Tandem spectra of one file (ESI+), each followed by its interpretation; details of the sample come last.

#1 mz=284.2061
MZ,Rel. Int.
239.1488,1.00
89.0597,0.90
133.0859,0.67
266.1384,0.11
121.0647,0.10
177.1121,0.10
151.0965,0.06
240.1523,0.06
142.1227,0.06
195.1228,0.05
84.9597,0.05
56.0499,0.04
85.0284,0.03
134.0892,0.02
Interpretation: Tentatively 3,6,9,12,15-Pentaoxaheptadecan-1-ol, CCOCCOCCOCCOCCOCCO (C12H26O6, [M+NH4]+). Class: Organooxygen compounds. (p = 0.54). RT = 36 s.
Peaks: 89.0597 C4H9O2+; 121.0647 C8H9O+; 151.0965 C6H15O4+; 195.1228 C8H19O5+ loss of C4H11NO; 239.1488 C10H23O6+ loss of C2H7N
Possible structures for C12H26O6 [M+NH4]+ (probability): 3,6,9,12,15-Pentaoxaheptadecan-1-ol, CCOCCOCCOCCOCCOCCO (54%); something else (46%)

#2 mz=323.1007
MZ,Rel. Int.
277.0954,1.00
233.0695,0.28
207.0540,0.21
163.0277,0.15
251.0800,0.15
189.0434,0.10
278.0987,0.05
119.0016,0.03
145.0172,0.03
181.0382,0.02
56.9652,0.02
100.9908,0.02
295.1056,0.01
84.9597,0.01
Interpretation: Reads as metal adduct ion. (p = 0.51). RT = 37 s

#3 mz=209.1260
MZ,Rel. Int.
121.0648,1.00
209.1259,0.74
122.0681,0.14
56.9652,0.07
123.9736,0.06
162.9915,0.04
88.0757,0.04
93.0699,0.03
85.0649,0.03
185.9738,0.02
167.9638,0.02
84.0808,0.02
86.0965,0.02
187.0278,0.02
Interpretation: C9H18N2NaO2+; most likely C9H18N2O2 as [M+Na]+. No structure assigned. Class: Carboxylic acids and derivatives. This ion alone may not settle the call. (p = 0.89). RT = 38 s.
Peaks: 121.0648 C8H9O+ loss of CH9N2NaO; 209.1259 C9H18N2NaO2+ precursor

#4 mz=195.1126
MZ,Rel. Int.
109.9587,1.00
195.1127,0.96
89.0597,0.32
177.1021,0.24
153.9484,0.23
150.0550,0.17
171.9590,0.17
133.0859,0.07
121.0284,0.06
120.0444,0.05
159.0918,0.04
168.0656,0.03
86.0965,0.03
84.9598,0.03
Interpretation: C10H15N2O2+; most likely C10H14N2O2 as [M+H]+. No structure assigned. RT = 39 s

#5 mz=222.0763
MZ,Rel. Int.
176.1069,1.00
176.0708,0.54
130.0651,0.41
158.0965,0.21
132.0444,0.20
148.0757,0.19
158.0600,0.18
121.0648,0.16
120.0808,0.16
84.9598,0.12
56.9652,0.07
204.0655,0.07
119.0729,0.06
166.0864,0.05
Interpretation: C11H12NO4+; most likely C11H11NO4 as [M+H]+. No structure assigned. (p = 0.80). RT = 39 s.
Peaks: 120.0808 C8H10N+; 121.0648 C8H9O+; 130.0651 C9H8N+ loss of C2H4O4; 132.0444 C8H6NO+ loss of C3H6O3; 148.0757 C9H10NO+ loss of C2H2O3; 158.0600 C10H8NO+ loss of CH2O2 + H2O; 166.0864 C9H12NO2+ loss of C2O2; 176.0708 C10H10NO2+ loss of CH2O2; 204.0655 C11H10NO3+ loss of H2O
Possible structures for C11H11NO4 [M+H]+ (probability): 2-(oxaldehydoylamino)-3-phenylpropanoic acid, O=CC(=O)NC(Cc1ccccc1)C(=O)O (15%); something else (85%)

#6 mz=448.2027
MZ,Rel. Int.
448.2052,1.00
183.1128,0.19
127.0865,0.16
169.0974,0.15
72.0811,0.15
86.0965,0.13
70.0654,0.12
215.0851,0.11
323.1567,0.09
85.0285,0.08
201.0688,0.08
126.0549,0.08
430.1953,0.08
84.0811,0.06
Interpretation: By mass alone: 169.0974 C8H13N2O2+, 127.0865 C6H11N2O+, 126.0549 C6H8NO2+, 86.0965 C5H12N+, 85.0285 C4H5O2+, 84.0811 C5H10N+, 72.0811 C4H10N+, 70.0654 C4H8N+. No confident formula. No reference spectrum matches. RT = 39 s

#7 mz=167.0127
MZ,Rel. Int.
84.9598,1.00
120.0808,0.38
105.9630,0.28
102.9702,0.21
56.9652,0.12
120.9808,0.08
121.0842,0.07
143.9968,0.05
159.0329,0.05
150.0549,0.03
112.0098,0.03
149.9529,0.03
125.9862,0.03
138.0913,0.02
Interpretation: Likely calcium adduct ion: CaC5H7N2O2+. A better scan would help confirm this. (p = 0.84). RT = 41 s

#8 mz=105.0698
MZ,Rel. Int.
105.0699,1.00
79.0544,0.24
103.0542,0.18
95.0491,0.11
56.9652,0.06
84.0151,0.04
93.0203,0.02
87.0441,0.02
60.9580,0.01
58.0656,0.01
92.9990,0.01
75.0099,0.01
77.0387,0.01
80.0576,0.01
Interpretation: Ion formula C8H9+; adduct and structure open. RT = 41 s

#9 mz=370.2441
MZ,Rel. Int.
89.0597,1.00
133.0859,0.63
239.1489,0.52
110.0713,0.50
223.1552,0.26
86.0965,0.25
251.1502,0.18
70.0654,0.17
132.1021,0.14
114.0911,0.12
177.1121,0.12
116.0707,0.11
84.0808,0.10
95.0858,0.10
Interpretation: Tentative composition C17H32N5O4+. This ion alone may not settle the call. (p = 0.72). RT = 42 s.
Peaks: 70.0654 C4H8N+; 84.0808 C5H10N+; 86.0965 C5H12N+; 95.0858 C7H11+; 110.0713 C5H8N3+; 114.0911 C6H12NO+; 116.0707 C5H10NO2+; 132.1021 C6H14NO2+; 223.1552 C11H19N4O+; 251.1502 C12H19N4O2+

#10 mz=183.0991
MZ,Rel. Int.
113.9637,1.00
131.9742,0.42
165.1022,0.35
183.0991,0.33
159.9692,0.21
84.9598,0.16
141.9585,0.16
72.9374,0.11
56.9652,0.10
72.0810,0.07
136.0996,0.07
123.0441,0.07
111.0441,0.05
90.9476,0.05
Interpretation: Reads as inorganic or metal-containing ion. A better scan would help confirm this. (p = 0.78). RT = 43 s

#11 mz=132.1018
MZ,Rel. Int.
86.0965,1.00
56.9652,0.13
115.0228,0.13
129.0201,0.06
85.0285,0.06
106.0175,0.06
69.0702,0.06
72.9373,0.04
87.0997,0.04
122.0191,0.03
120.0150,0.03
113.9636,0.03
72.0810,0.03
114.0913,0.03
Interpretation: C6H14NO2+; most likely C6H13NO2 as [M+H]+. No structure assigned. Class: Carboxylic acids and derivatives. (p = 0.90). RT = 44 s.
Peaks: 69.0702 C5H9+ loss of CH5NO2; 86.0965 C5H12N+ loss of CH2O2
Possible structures for C6H13NO2 [M+H]+ (probability): Leucine, CC(C)CC(N)C(=O)O (8%); Isoleucine, CCC(C)C(N)C(=O)O (4%); something else (88%)

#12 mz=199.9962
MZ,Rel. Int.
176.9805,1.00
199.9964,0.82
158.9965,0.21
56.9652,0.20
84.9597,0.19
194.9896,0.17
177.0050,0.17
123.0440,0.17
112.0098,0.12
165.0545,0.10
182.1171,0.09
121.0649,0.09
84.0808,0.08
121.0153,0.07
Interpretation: Likely iron adduct ion: FeC2H9N4O2Na+. A better scan would help confirm this. (p = 0.92). RT = 44 s

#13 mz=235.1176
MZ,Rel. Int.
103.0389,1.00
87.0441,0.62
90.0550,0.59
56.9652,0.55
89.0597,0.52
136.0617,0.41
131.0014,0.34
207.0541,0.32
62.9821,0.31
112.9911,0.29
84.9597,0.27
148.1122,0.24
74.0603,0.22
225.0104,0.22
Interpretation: Mass differences fit C6H10O4 to 89.0597. By mass alone: 103.0389 C4H7O3+, 90.0550 C3H8NO2+, 89.0597 C4H9O2+, 87.0441 C4H7O2+, 74.0603 C3H8NO+. No confident formula. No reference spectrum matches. RT = 44 s

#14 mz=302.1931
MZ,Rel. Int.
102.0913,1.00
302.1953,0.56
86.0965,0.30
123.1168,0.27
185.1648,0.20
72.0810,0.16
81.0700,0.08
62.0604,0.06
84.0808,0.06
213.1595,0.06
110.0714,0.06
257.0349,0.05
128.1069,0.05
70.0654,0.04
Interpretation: Tentative composition C15H28NO5+. (p = 0.74). RT = 45 s.
Peaks: 62.0604 C2H8NO+; 70.0654 C4H8N+; 72.0810 C4H10N+; 81.0700 C6H9+; 84.0808 C5H10N+; 86.0965 C5H12N+; 102.0913 C5H12NO+; 123.1168 C9H15+; 128.1069 C7H14NO+; 302.1953 C15H28NO5+ precursor
Possible structures for C15H27NO5 [M+H]+ (probability): CC1(C)CC(OC(=O)CCC(=O)O)CC(C)(C)N1CCO (18%); CCON1C(C)(C)CC(OC(=O)CCC(=O)O)CC1(C)C (5%); something else (77%)

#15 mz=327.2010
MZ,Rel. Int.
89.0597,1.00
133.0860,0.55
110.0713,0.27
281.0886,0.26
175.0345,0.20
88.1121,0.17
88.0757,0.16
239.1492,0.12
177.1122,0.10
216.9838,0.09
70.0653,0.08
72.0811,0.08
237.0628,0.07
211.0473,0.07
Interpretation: [M+H]+ of C14H30O8, probably heptaethylene glycol, OCCOCCOCCOCCOCCOCCOCCO. (p = 0.89). RT = 47 s.
Peaks: 89.0597 C4H9O2+; 177.1122 C8H17O4+; 239.1492 C10H23O6+ loss of C4H8O2
Possible structures for C14H30O8 [M+H]+ (probability): heptaethylene glycol, OCCOCCOCCOCCOCCOCCOCCO (89%); something else (11%)

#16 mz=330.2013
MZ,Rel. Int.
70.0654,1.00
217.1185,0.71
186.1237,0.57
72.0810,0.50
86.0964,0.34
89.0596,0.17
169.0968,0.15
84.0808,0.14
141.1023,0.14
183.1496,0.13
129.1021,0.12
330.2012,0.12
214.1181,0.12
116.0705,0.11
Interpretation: Tentatively Thr-Pro-Ile, CCC(C)C(NC(=O)C1CCCN1C(=O)C(N)C(C)O)C(=O)O or a related isomer (C15H27N3O5, [M+H]+). (p = 0.51). RT = 48 s.
Peaks: 70.0654 C4H8N+; 72.0810 C4H10N+; 84.0808 C5H10N+; 86.0964 C5H12N+; 89.0596 C4H9O2+; 116.0705 C5H10NO2+; 129.1021 C6H13N2O+; 141.1023 C7H13N2O+; 169.0968 C8H13N2O2+; 183.1496 C10H19N2O+; 186.1237 C8H16N3O2+; 214.1181 C9H16N3O3+; 217.1185 C9H17N2O4+; 330.2012 C15H28N3O5+ precursor

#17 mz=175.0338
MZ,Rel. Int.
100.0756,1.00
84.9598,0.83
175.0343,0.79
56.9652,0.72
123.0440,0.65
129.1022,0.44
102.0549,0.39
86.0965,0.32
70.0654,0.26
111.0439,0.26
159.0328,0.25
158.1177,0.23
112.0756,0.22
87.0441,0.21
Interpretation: No confident formula. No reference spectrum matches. RT = 49 s

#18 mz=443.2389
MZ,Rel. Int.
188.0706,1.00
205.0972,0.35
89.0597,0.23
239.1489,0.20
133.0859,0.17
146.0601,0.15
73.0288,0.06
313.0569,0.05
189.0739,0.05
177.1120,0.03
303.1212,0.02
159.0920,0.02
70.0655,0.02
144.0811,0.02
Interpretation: Tentative formulas, best first: C21H35N2O8+ 0.53. Assuming C21H35N2O8+: fragments: 239.1489 C10H23O6+, 205.0972 C11H13N2O2+, 188.0706 C11H10NO2+, 146.0601 C9H8NO+, 89.0597 C4H9O2+, 73.0288 C3H5O2+. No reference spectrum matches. RT = 49 s

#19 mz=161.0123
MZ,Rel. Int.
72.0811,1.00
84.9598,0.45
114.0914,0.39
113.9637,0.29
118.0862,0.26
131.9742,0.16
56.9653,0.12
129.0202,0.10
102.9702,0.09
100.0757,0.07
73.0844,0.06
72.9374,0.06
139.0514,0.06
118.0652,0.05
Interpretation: Likely calcium adduct ion: CaC4H9O4+. A better scan would help confirm this. (p = 0.71). RT = 50 s

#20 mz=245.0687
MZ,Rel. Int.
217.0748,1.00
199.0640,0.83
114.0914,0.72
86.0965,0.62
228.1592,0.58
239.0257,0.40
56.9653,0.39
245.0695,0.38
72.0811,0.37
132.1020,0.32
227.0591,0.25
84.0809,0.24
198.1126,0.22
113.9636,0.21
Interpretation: Reads as metal adduct ion. A better scan would help confirm this. (p = 0.82). RT = 50 s

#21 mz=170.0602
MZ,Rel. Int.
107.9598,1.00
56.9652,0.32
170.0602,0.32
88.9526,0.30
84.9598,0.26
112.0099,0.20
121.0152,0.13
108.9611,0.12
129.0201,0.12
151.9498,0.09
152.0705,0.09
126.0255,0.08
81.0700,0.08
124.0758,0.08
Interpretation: Tentative composition C11H8NO+. A better scan would help confirm this. Much of the strong signal is not assigned to this ion. RT = 50 s

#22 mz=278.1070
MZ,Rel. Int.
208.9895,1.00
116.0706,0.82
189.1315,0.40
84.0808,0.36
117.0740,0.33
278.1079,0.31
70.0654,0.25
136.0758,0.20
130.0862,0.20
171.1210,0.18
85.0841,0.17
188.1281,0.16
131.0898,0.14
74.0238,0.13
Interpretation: By mass alone: 136.0758 C8H10NO+, 130.0862 C6H12NO2+, 116.0706 C5H10NO2+, 84.0808 C5H10N+, 74.0238 C2H4NO2+, 70.0654 C4H8N+. No confident formula. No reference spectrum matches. RT = 51 s

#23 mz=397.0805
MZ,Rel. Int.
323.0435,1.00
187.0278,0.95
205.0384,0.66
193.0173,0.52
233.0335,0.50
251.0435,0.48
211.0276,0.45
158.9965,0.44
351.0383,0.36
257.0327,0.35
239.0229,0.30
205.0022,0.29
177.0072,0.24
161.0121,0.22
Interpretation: Reads as metal adduct ion. (p = 0.69). RT = 53 s

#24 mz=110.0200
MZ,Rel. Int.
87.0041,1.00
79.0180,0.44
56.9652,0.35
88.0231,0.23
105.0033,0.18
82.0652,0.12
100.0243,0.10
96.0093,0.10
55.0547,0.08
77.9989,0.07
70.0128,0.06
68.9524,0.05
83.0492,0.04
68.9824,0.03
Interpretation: No confident formula. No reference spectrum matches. RT = 54 s

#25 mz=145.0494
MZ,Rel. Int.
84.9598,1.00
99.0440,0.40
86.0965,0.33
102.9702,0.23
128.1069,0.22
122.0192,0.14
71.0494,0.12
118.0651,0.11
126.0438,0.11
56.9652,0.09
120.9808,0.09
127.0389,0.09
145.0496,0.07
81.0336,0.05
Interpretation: Mass differences fit CH2O2 to 99.0440, C2H2O3 to 71.0494. By mass alone: 127.0389 C6H7O3+, 99.0440 C5H7O2+, 81.0336 C5H5O+, 71.0494 C4H7O+. No confident formula. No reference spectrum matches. RT = 55 s

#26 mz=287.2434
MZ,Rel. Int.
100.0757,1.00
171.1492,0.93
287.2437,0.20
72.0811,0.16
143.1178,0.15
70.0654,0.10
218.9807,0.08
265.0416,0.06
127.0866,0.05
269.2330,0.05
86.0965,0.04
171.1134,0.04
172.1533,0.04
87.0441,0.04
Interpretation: [M+H]+ of C14H30N4O2, probably N1,N12-Diacetylspermine, CC(=O)NCCCNCCCCNCCCNC(C)=O. Class: Carboximidic acids and derivatives. (p = 0.70). RT = 56 s.
Peaks: 70.0654 C4H8N+; 72.0811 C4H10N+; 86.0965 C5H12N+; 100.0757 C5H10NO+; 127.0866 C6H11N2O+; 143.1178 C7H15N2O+; 171.1134 C8H15N2O2+; 171.1492 C9H19N2O+; 269.2330 C14H29N4O+ loss of H2O; 287.2437 C14H31N4O2+ precursor
Possible structures for C14H30N4O2 [M+H]+ (probability): N1,N12-Diacetylspermine, CC(=O)NCCCNCCCCNCCCNC(C)=O (70%); something else (30%)

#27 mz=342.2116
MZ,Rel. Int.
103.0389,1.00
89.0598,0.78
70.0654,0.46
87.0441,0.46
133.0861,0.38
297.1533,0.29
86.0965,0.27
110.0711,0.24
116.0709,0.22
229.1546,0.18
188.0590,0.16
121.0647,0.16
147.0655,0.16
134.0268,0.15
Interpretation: Tentative composition C14H32NO8+. (p = 0.81). RT = 56 s.
Peaks: 87.0441 C4H7O2+; 89.0598 C4H9O2+; 103.0389 C4H7O3+; 121.0647 C8H9O+; 147.0655 C6H11O4+; 297.1533 C12H25O8+ loss of C2H7N

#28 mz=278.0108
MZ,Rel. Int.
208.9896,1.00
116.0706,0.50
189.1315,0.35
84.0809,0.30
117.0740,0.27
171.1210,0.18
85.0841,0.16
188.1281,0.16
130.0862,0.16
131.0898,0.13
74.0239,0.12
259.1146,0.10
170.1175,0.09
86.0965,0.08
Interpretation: Likely iron adduct ion: FeC8H15N2O3Cl+. A better scan would help confirm this. (p = 0.76). RT = 57 s

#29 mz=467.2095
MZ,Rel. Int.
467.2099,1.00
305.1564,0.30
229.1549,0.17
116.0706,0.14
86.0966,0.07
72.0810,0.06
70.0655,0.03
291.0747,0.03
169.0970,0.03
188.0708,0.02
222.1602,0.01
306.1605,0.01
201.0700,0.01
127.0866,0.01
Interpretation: Mass differences fit C6H10O5 to 305.1564. By mass alone: 169.0970 C8H13N2O2+, 116.0706 C5H10NO2+, 86.0966 C5H12N+, 72.0810 C4H10N+, 70.0655 C4H8N+. Tentative formulas, best first: C16H31N6O10+ 0.35. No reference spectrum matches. RT = 57 s

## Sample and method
Organism or sample type: Homo sapiens
Acquired on: Q Exactive
Study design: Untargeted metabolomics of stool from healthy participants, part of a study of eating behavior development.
Material: stool
Clinical group: healthy
Extract: ethanol-water (9:1)
Method: C18 RP-UHPLC, Q Exactive, positive mode
Project: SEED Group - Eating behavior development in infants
Tags: Metabolomics
